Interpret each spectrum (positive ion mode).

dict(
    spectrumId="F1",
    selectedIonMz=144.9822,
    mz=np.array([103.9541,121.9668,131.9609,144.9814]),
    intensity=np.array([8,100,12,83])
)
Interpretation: Likely inorganic or metal-containing ion. Elutes at 7.5 min.

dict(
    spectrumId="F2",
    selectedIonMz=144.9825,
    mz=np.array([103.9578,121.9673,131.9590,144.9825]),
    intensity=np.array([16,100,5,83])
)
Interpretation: Likely inorganic or metal-containing ion. Elutes at 7.6 min.

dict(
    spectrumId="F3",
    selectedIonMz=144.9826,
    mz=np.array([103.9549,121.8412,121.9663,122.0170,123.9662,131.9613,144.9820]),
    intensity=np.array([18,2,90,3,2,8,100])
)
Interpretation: Best ion formula, uncertain: C2H7ClO3P+. This scan alone may not settle the call. Much of the strong signal is not assigned to this ion. Elutes at 7.6 min.

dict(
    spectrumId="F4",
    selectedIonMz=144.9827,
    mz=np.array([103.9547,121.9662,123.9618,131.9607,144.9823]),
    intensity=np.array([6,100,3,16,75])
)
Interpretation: Probably not a sample metabolite as such: chromium adduct ion, CrC2H7NO3+. Elutes at 7.6 min.

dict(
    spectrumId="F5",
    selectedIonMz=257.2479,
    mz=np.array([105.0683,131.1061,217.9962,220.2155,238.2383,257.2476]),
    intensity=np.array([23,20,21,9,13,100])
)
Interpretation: Best ion formula, uncertain: C16H33O2+. Elutes at 7.7 min.

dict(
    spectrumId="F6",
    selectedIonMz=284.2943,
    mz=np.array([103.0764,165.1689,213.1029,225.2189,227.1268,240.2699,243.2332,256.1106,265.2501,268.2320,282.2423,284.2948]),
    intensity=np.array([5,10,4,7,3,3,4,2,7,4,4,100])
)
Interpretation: C18H38NO+; most likely C18H37NO as [M+H]+. No structure assigned. Elutes at 7.8 min.

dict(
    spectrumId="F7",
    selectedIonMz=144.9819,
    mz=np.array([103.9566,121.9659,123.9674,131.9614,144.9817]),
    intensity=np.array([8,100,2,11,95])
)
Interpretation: Likely inorganic or metal-containing ion. Elutes at 7.8 min.

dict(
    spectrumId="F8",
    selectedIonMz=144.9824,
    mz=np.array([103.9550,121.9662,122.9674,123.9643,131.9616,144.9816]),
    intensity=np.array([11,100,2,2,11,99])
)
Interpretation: Best ion formula, uncertain: C5H2N2NaS+. This scan alone may not settle the call. Much of the strong signal is not assigned to this ion. Elutes at 7.9 min.

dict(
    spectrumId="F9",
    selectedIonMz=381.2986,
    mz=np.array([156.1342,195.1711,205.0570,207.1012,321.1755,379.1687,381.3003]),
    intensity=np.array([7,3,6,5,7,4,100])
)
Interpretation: Composition C21H42NaO4+; not identified further. This ion alone may not settle the call. Elutes at 7.9 min.

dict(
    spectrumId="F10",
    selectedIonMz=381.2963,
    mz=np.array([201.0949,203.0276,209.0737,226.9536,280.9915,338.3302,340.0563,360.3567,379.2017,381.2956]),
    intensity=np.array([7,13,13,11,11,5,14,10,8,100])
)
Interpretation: Composition C21H42NaO4+; not identified further. This ion alone may not settle the call. Elutes at 7.9 min.

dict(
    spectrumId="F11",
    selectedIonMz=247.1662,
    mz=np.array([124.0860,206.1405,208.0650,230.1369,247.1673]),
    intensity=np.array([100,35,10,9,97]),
    ion=["C6H10N3+ (loss of C6H9N3)","C10H16N5+ (loss of C2H3N)","","","C12H19N6+ precursor"]
)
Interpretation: Composition C12H19N6+; not identified further. This scan alone may not settle the call. Elutes at 7.9 min.

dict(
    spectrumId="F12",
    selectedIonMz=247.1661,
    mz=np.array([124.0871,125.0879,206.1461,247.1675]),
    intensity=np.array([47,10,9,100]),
    ion=["C6H10N3+ (loss of C6H9N3)","","","C12H19N6+ precursor"]
)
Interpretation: Composition C12H19N6+; not identified further. This scan alone may not settle the call. Elutes at 7.9 min.

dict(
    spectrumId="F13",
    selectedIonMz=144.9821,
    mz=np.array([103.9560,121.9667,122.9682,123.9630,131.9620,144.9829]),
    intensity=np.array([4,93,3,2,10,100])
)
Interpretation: Likely inorganic or metal-containing ion. Elutes at 8.0 min.

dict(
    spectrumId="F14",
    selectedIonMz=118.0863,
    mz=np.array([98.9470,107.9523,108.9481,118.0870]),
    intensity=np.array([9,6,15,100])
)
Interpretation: Best ion formula, uncertain: C5H12NO2+. Elutes at 8.0 min.

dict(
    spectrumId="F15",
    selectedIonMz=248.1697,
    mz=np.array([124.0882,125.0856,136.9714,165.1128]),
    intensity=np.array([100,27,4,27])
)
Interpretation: Composition C12H19N6+; not identified further. The selected precursor is its M+1 isotope peak. Elutes at 8.0 min.

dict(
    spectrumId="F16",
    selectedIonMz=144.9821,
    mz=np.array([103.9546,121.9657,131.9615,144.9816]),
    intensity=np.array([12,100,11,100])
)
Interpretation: Best ion formula, uncertain: C5H2N2NaS+. This scan alone may not settle the call. Much of the strong signal is not assigned to this ion. Elutes at 8.0 min.

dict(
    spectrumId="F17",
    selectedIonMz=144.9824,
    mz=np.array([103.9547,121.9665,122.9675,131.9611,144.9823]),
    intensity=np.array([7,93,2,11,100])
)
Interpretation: Best ion formula, uncertain: C5H2N2NaS+. This scan alone may not settle the call. Much of the strong signal is not assigned to this ion. Elutes at 8.1 min.

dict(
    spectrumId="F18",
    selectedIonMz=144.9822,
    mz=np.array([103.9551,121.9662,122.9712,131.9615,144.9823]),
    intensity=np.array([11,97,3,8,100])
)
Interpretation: Best ion formula, uncertain: C5H2N2NaS+. This scan alone may not settle the call. Much of the strong signal is not assigned to this ion. Elutes at 8.1 min.

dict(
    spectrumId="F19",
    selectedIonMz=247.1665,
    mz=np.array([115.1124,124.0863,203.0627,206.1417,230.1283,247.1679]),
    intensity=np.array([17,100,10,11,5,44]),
    ion=["","C6H10N3+ (loss of C6H9N3)","","","","C12H19N6+ precursor"]
)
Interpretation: Composition C12H19N6+; not identified further. This scan alone may not settle the call. Elutes at 8.1 min.

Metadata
MS platform: maXis
Preparation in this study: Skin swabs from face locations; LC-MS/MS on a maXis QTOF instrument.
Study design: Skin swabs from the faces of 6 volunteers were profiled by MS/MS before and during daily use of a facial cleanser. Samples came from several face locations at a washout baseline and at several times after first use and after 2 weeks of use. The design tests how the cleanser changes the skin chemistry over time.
Sample metadata: run type: pooled QC
Title: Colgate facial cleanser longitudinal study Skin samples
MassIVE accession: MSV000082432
